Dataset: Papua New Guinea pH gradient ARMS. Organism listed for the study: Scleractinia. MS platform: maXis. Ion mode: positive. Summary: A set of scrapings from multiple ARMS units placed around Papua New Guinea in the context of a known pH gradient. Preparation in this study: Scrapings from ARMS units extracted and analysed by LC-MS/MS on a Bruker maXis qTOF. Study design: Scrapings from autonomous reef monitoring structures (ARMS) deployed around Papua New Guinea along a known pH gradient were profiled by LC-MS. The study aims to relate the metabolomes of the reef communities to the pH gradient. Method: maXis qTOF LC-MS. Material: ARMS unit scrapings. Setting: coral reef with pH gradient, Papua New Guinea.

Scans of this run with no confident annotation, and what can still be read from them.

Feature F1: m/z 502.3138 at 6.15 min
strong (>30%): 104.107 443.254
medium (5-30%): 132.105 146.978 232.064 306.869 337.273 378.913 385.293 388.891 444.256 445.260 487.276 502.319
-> Tentative composition C22H49NO9P+. Another ion of the same compound would help confirm this. Much of the strong signal is not assigned to this ion.

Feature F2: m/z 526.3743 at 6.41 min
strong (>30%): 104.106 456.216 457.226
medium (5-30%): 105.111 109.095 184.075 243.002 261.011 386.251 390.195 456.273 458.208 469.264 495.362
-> Tentative composition C26H57NO5PS+. Much of the strong signal is not assigned to this ion.

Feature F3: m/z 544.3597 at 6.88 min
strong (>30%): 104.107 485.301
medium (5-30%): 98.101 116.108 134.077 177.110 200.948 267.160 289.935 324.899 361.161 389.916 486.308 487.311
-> Tentative composition C30H51NNaO6+. Another ion of the same compound would help confirm this. Much of the strong signal is not assigned to this ion.

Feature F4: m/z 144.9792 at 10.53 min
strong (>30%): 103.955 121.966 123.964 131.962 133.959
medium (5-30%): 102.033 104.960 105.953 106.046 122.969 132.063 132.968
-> Reads as inorganic or metal-containing ion.

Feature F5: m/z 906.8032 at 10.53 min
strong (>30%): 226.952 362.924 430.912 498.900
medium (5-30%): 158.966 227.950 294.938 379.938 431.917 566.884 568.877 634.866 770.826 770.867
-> Probably not a sample metabolite as such: salt cluster ion, C10H15O27S2Na12+.

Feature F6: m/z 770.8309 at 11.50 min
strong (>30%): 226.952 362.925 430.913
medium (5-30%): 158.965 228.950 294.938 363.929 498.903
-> Probably not a sample metabolite as such: salt cluster ion, C8H13O23S2Na10+.

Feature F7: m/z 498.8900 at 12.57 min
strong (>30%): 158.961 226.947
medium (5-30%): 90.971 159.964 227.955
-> Reads as inorganic or metal-containing ion.
